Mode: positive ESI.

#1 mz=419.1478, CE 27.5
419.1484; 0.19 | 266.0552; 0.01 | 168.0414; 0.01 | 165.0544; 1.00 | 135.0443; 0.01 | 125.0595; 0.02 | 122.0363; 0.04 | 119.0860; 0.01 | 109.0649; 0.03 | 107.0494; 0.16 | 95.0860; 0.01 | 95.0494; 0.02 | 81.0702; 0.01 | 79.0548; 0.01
Best ion formula, uncertain: C25H23O6+.
Peak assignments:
419.1484 C25H23O6+ precursor
165.0544 C9H9O3+
107.0494 C7H7O+
Ranked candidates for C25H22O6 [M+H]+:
COc1ccccc1C=CC(=O)c1ccc(OC(=O)c2c(OC)cccc2OC)cc1 (16%)
COc1ccc(C(=O)C=Cc2ccc(OC(=O)c3c(OC)cccc3OC)cc2)cc1 (13%)
COc1ccc(C(=O)C=Cc2ccc(OC(=O)c3ccc(OC)c(OC)c3)cc2)cc1 (8%)
COc1ccc(C(=O)C=Cc2cccc(OC(=O)c3c(OC)cccc3OC)c2)cc1 (8%)
COc1ccc(C(=O)C=Cc2ccccc2OC(=O)c2c(OC)cccc2OC)cc1 (5%)
none of these (50%)

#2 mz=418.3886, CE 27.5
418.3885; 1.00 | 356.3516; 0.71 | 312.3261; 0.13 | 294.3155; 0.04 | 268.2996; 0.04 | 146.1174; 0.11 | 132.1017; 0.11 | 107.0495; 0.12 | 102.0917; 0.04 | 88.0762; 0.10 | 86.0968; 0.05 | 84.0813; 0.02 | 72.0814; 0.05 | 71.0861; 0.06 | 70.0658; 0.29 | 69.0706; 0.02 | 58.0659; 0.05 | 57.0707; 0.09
Likely CCCCCCCCCCCCCCCCN(CCOCCO)CCOCCO or a close isomer (C24H51NO4, [M+H]+). Likely class: Organonitrogen compounds.
Peak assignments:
418.3885 C24H52NO4+ precursor
356.3516 C22H46NO2+ (C2H6O2 lost)
312.3261 C20H42NO+
268.2996 C18H38N+
146.1174 C7H16NO2+
132.1017 C6H14NO2+
107.0495 C7H7O+
102.0917 C5H12NO+
88.0762 C4H10NO+
86.0968 C5H12N+
72.0814 C4H10N+
71.0861 C5H11+
70.0658 C4H8N+
58.0659 C3H8N+
57.0707 C4H9+
Ranked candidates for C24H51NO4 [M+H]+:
CCCCCCCCCCCCCCCCN(CCOCCO)CCOCCO (74%)
none of these (26%)

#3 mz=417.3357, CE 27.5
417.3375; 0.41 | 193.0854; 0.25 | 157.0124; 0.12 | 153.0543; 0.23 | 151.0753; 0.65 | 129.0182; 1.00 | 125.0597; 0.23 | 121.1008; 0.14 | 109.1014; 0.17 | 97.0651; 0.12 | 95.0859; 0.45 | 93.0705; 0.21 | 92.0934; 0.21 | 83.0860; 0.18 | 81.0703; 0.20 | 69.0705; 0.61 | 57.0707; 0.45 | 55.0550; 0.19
Best ion formula, uncertain: C27H45O3+.
Peak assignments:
417.3375 C27H45O3+ precursor
193.0854 C11H13O3+
153.0543 C8H9O3+
151.0753 C9H11O2+
125.0597 C7H9O2+
121.1008 C9H13+
109.1014 C8H13+
97.0651 C6H9O+
95.0859 C7H11+
93.0705 C7H9+
83.0860 C6H11+
81.0703 C6H9+
69.0705 C5H9+
57.0707 C4H9+
55.0550 C4H7+

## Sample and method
Organism listed for the study: Cercis glabra
Acquired on: Q Exactive
Study: Reference metabolome of Cercis glabra, several tissues, redundant spectra removed
